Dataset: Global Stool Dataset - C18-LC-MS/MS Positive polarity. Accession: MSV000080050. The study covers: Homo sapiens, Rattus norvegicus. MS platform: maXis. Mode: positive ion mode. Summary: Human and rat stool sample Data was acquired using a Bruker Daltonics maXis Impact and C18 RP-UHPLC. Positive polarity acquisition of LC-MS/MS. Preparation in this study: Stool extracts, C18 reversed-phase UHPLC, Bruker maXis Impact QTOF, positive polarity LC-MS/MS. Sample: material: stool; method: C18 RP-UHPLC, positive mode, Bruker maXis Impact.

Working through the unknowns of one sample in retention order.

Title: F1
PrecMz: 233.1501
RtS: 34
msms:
  120.080: 249  # C8H10N+
  126.125: 164
  130.092: 140
  132.102: 1000  # C6H14NO2+
  142.123: 366  # C8H16NO+ loss of C2H5NO3
  160.076: 151
  169.134: 409  # C9H17N2O+ loss of CH2O2 + H2O
  187.145: 556  # C9H19N2O2+ loss of CH2O2
  190.087: 150
  233.149: 216  # precursor
Annotation: Best ion formula, uncertain: C10H21N2O4+.
Chance of each structure for C10H20N2O4 [M+H]+: Threonylleucine, CC(C)CC(NC(=O)C(N)C(C)O)C(=O)O 0.14 | 2-[(3-amino-2-hydroxybutanoyl)amino]-4-methylpentanoic acid, CC(C)CC(NC(=O)C(O)C(C)N)C(=O)O 0.10 | Thr-Ile, CCC(C)C(NC(=O)C(N)C(C)O)C(=O)O 0.04 | none of these 0.72

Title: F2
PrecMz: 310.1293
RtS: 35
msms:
  112.040: 209  # C5H6NO2+
  120.080: 1000  # C8H10N+
  134.060: 315  # C8H8NO+
  136.074: 378  # C8H10NO+
  166.086: 218  # C9H12NO2+
  195.112: 252
  196.069: 212
  246.112: 252  # C14H16NO3+ loss of CH2O2 + H2O
  264.122: 370  # C14H18NO4+ loss of CH2O2
  292.118: 266  # C15H18NO5+ loss of H2O
Annotation: Best ion formula, uncertain: C15H20NO6+.

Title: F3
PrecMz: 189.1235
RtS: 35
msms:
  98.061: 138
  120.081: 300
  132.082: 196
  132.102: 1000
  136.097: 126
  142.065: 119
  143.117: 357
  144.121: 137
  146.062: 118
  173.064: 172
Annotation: Likely formula C8H16N2O3 ([M+H]+, ion C8H17N2O3+).

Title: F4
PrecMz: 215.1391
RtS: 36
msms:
  116.071: 1000  # C5H10NO2+ loss of C5H9NO
  121.076: 176  # C7H9N2+ loss of C3H10O3
  130.063: 225
  130.084: 160
  131.059: 155
  134.095: 148
  138.023: 158
  168.107: 206
  169.058: 263
  172.008: 253
Annotation: Likely formula C10H18N2O3 ([M+H]+, ion C10H19N2O3+). A better scan would help confirm this.

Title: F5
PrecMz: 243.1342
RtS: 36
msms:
  110.024: 770  # C5H4NO2+
  113.106: 464  # C6H13N2+
  127.049: 470  # C5H7N2O2+
  141.102: 1000  # C7H13N2O+
  150.073: 318
  156.010: 454
  166.085: 643  # C9H12NO2+ loss of C2H7NO2
  187.108: 302  # C8H15N2O3+ loss of C3H4O
  197.128: 573  # C10H17N2O2+ loss of CH2O2
  212.092: 376  # C10H14NO4+ loss of CH5N
Annotation: Best ion formula, uncertain: C11H19N2O4+.

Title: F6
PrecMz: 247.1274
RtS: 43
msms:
  110.024: 356  # C5H4NO2+
  113.108: 352  # C6H13N2+
  116.070: 316  # C5H10NO2+
  132.102: 418  # C6H14NO2+
  141.102: 1000  # C7H13N2O+
  156.101: 259  # C8H14NO2+ loss of C2H5NO3
  166.087: 311  # C9H12NO2+ loss of CH7NO3
  177.996: 222
  187.109: 299  # C8H15N2O3+ loss of C2H4O2
  201.123: 432  # C9H17N2O3+ loss of CH2O2
Annotation: Likely formula C10H18N2O5 ([M+H]+, ion C10H19N2O5+). A better scan would help confirm this.
Chance of each structure for C10H18N2O5 [M+H]+: aspartylleucine, CC(C)CC(NC(=O)C(N)CC(=O)O)C(=O)O 0.26 | Asp-Ile, CCC(C)C(NC(=O)C(N)CC(=O)O)C(=O)O 0.08 | none of these 0.66

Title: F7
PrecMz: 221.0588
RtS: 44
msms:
  103.054: 291  # C8H7+
  105.070: 536  # C8H9+
  108.067: 486
  120.081: 598  # C8H10N+
  121.028: 1000
  158.095: 326
  165.054: 726
  176.105: 397
  185.081: 694  # C10H9N4+ loss of HCl
  186.089: 807
Annotation: Best ion formula, uncertain: C10H10ClN4+.
Chance of each structure for C10H9ClN4 [M+H]+: 4-N-(6-chloropyridazin-3-yl)benzene-1,4-diamine, Nc1ccc(Nc2ccc(Cl)nn2)cc1 0.38 | 4-N-(5-chloropyrimidin-2-yl)benzene-1,4-diamine, Nc1ccc(Nc2ncc(Cl)cn2)cc1 0.04 | none of these 0.58

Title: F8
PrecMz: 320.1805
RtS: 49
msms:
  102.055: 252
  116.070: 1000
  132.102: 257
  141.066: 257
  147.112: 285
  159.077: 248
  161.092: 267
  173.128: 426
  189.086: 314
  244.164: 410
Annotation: Small ions: 116.070 C5H10NO2+, 102.055 C4H8NO2+. No confident formula. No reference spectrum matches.

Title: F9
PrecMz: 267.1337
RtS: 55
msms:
  107.050: 154  # C7H7O+
  110.070: 217
  120.080: 1000  # C8H10N+
  121.085: 205
  137.060: 481  # C8H9O2+
  146.062: 200
  150.068: 278
  166.088: 357  # C9H12NO2+
  220.107: 419
  224.097: 158
Annotation: Best ion formula, uncertain: C13H19N2O4+. A better scan would help confirm this.

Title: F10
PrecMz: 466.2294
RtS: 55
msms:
  120.081: 825  # C8H10N+
  130.049: 540  # C5H8NO3+
  147.077: 781  # C5H11N2O3+
  148.078: 275
  188.069: 1000
  191.118: 740  # C11H15N2O+
  219.111: 310
  230.112: 436
  248.124: 831  # C9H18N3O5+
  249.122: 291
Annotation: Best ion formula, uncertain: C21H32N5O7+.

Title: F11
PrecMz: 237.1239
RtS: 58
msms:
  103.054: 154  # C8H7+
  119.051: 68  # C8H7O+
  120.080: 1000  # C8H10N+
  121.068: 90
  130.065: 68  # C9H8N+
  132.083: 64  # C9H10N+
  149.058: 102
  166.083: 148
  192.063: 108
  193.133: 213  # C11H17N2O+ loss of CO2
Annotation: Likely formula C12H16N2O3 ([M+H]+, ion C12H17N2O3+). Class: Carboxylic acids and derivatives.
Chance of each structure for C12H16N2O3 [M+H]+: beta-Ala-Phe, NCCC(=O)NC(Cc1ccccc1)C(=O)O 0.40 | none of these 0.60

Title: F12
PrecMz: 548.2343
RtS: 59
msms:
  120.081: 337  # C8H10N+
  166.087: 461  # C9H12NO2+
  178.085: 264  # C10H12NO2+
  188.071: 231  # C11H10NO2+
  264.122: 336  # C14H18NO4+
  292.116: 515
  293.117: 237
  310.128: 1000  # C15H20NO6+
  311.132: 284
  345.128: 323
Annotation: Best ion formula, uncertain: C24H38NO13+.

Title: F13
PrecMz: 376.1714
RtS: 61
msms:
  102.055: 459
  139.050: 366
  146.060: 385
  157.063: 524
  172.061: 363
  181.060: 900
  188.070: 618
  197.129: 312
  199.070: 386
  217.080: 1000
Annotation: Small ions: 102.055 C4H8NO2+. No confident formula. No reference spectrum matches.

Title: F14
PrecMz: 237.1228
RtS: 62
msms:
  103.054: 109  # C8H7+
  104.056: 75
  120.080: 1000  # C8H10N+
  121.083: 197
  129.101: 77  # C6H13N2O+
  132.080: 80  # C9H10N+
  146.060: 95  # C9H8NO+ loss of C3H9NO2
  166.087: 107  # C9H12NO2+ loss of C3H5NO
  175.123: 80  # C11H15N2+ loss of CH2O3
  190.122: 73
Annotation: Best ion formula, uncertain: C12H17N2O3+. Class: Carboxylic acids and derivatives.
Chance of each structure for C12H16N2O3 [M+H]+: beta-Ala-Phe, NCCC(=O)NC(Cc1ccccc1)C(=O)O 0.15 | none of these 0.85

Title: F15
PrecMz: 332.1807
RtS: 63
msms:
  127.087: 162  # C6H11N2O+
  130.085: 215  # C6H12NO2+
  132.042: 130
  142.086: 500  # C7H12NO2+
  173.093: 153  # C7H13N2O3+
  175.086: 145  # C10H11N2O+
  187.107: 1000  # C8H15N2O3+
  187.140: 137
  197.125: 145
  217.117: 139  # C9H17N2O4+
Annotation: Best ion formula, uncertain: C14H26N3O6+.

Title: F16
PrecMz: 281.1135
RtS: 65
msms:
  120.081: 1000  # C8H10N+
  121.082: 112
  122.024: 127  # C6H4NO2+
  130.064: 147  # C9H8N+
  136.076: 121  # C8H10NO+
  166.084: 209
  172.077: 164  # C11H10NO+
  175.085: 229
  188.071: 176  # C11H10NO2+ loss of C2H7NO3
  200.070: 271  # C12H10NO2+ loss of CH7NO3
Annotation: Likely Asp-Phe, NC(CC(=O)O)C(=O)NC(Cc1ccccc1)C(=O)O or a close isomer (C13H16N2O5, [M+H]+).
Chance of each structure for C13H16N2O5 [M+H]+: Asp-Phe, NC(CC(=O)O)C(=O)NC(Cc1ccccc1)C(=O)O 0.82 | none of these 0.18

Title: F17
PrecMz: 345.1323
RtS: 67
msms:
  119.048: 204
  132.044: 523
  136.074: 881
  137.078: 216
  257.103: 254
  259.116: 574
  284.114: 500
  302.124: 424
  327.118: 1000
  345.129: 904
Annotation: Mass differences fit H2O to 327.118, HNCO to 302.124. No confident formula. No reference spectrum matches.

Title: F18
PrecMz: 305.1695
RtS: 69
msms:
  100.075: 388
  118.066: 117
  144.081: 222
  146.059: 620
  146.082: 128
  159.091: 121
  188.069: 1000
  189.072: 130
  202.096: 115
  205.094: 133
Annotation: No confident formula. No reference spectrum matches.

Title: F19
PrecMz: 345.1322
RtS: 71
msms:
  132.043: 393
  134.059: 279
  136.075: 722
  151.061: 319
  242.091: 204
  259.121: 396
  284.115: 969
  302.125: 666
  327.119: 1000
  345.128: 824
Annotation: Mass differences fit H2O to 327.119, HNCO to 302.125. Ranked ion formulas (unconfirmed): C14H21N2O8+ (score 0.27, explains 85%). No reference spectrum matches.

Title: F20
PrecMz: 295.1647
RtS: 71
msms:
  120.080: 1000  # C8H10N+
  121.085: 220
  123.041: 293  # C2H7N2O4+
  132.080: 412  # C9H10N+
  136.072: 319
  165.053: 276  # C9H9O3+
  166.090: 271
  176.983: 214
  217.096: 245  # C12H13N2O2+ loss of C3H10O2
  251.142: 209  # C13H19N2O3+ loss of C2H4O
Annotation: Best ion formula, uncertain: C15H23N2O4+. A better scan would help confirm this.

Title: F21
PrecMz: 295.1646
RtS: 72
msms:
  118.065: 140  # C8H8N+
  120.081: 1000  # C8H10N+
  121.086: 160
  136.073: 319
  156.103: 143  # C8H14NO2+
  159.087: 126
  166.085: 497  # C9H12NO2+
  181.095: 145  # C9H13N2O2+
  204.094: 129
  231.114: 127  # C13H15N2O2+ loss of C2H8O2
Annotation: Best ion formula, uncertain: C15H23N2O4+. A better scan would help confirm this.

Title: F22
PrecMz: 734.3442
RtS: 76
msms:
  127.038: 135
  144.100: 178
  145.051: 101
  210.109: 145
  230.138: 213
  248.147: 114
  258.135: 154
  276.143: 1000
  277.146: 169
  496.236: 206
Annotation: No confident formula. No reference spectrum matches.

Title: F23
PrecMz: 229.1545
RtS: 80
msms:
  110.071: 81
  113.031: 68
  113.966: 104
  116.070: 1000  # C5H10NO2+
  123.096: 69
  125.073: 68
  140.056: 72
  141.102: 176  # C7H13N2O+ loss of C4H8O2
  168.083: 93
  168.143: 93
Annotation: Best ion formula, uncertain: C11H21N2O3+.

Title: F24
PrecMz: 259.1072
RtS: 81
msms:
  115.053: 103  # C9H7+
  130.061: 128
  132.081: 314  # C9H10N+
  142.063: 112  # C10H8N+
  144.080: 1000  # C10H10N+
  145.085: 132
  158.082: 137
  159.091: 310  # C10H11N2+
  170.058: 197
  233.038: 104
Annotation: Best ion formula, uncertain: C14H15N2O3+. Another ion of the same compound would help confirm this.

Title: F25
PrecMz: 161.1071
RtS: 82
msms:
  115.054: 393  # C9H7+ loss of CH6N2
  117.063: 87
  118.065: 94  # C8H8N+ loss of C2H5N
  128.054: 99
  129.056: 95
  142.064: 87
  143.072: 573
  144.080: 1000  # C10H10N+ loss of NH3
  145.084: 211
  155.058: 121
Annotation: [M+H]+ of C10H12N2, probably Tryptamine, NCCc1c[nH]c2ccccc12. Class: Indoles and derivatives.
Chance of each structure for C10H12N2 [M+H]+: Tryptamine, NCCc1c[nH]c2ccccc12 0.79 | none of these 0.21

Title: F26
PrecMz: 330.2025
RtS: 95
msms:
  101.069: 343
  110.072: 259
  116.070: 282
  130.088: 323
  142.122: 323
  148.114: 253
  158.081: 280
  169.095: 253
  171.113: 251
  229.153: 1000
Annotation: Small ions: 116.070 C5H10NO2+, 101.069 C4H9N2O+. Ranked ion formulas (unconfirmed): C15H28N3O5+ (score 0.14, explains 68%). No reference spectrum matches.

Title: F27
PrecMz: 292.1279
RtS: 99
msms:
  91.052: 88  # C7H7+
  107.049: 68  # C7H7O+
  119.049: 165  # C8H7O+
  136.075: 1000  # C8H10NO+
  144.080: 108  # C10H10N+
  146.061: 196  # C9H8NO+
  147.063: 89
  173.104: 71
  188.070: 269  # C11H10NO2+
  189.073: 66
Annotation: Best ion formula, uncertain: C14H18N3O4+. A better scan would help confirm this.
Chance of each structure for C14H17N3O4 [M+H]+: NC(CO)C(=O)NC(Cc1c[nH]c2ccccc12)C(=O)O 0.30 | Trp-Ser, NC(Cc1c[nH]c2ccccc12)C(=O)NC(CO)C(=O)O 0.03 | none of these 0.67

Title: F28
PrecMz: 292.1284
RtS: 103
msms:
  91.053: 73  # C7H7+
  115.959: 78
  119.049: 252  # C8H7O+
  121.062: 58  # C3H9N2O3+
  136.075: 1000  # C8H10NO+
  144.079: 100  # C10H10N+
  146.059: 113  # C9H8NO+
  159.091: 83  # C10H11N2+
  188.070: 324  # C11H10NO2+
  189.072: 65
Annotation: The ion is C14H18N3O4+. A better scan would help confirm this.
Chance of each structure for C14H17N3O4 [M+H]+: NC(CO)C(=O)NC(Cc1c[nH]c2ccccc12)C(=O)O 0.30 | Trp-Ser, NC(Cc1c[nH]c2ccccc12)C(=O)NC(CO)C(=O)O 0.03 | none of these 0.67

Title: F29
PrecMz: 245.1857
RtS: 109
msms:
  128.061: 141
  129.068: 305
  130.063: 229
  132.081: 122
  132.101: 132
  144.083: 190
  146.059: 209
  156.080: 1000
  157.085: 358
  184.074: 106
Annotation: Ranked ion formulas (unconfirmed): C12H25N2O3+ (score 0.25, explains 51%). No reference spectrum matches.

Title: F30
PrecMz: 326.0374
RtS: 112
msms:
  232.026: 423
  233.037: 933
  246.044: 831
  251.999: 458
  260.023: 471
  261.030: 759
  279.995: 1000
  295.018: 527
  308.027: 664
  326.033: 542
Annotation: Mass differences fit H2O to 308.027, C2H6O to 279.995. Ranked ion formulas (unconfirmed): C10H16NO7S2+ (score 0.25, explains 88%). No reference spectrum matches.

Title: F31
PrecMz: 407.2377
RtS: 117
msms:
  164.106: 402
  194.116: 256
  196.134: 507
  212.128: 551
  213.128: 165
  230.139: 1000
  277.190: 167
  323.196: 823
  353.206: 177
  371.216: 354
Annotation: Mass differences fit 2 H2O to 371.216, 3 H2O to 353.206. No confident formula. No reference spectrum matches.

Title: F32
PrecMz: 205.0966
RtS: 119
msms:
  116.049: 242  # C8H6N+ loss of C3H7NO2
  134.060: 130  # C8H8NO+ loss of C3H5NO
  144.044: 439  # C9H6NO+ loss of C2H7NO
  148.038: 68  # C8H6NO2+ loss of C3H7N
  162.055: 1000  # C9H8NO2+ loss of C2H5N
Annotation: Likely formula C11H12N2O2 ([M+H]+, ion C11H13N2O2+).

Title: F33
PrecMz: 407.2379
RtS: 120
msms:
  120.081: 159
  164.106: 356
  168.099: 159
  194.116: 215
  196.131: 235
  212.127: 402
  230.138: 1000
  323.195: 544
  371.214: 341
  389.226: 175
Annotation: Mass differences fit H2O to 389.226, 2 H2O to 371.214. No confident formula. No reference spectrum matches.

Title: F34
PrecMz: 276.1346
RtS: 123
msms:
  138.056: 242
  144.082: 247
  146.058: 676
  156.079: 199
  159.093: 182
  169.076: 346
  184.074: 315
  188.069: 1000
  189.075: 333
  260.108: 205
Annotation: Ranked ion formulas (unconfirmed): C14H18N3O3+ (score 0.59, explains 74%). If right, neutral C14H17N3O3, [M+H]+. Assuming C14H18N3O3+: main product ions: 188.069 C11H10NO2+, 184.074 C12H10NO+, 169.076 C11H9N2+, 159.093 C10H11N2+, 156.079 C11H10N+, 146.058 C9H8NO+, 144.082 C10H10N+, 138.056 C7H8NO2+. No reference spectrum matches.
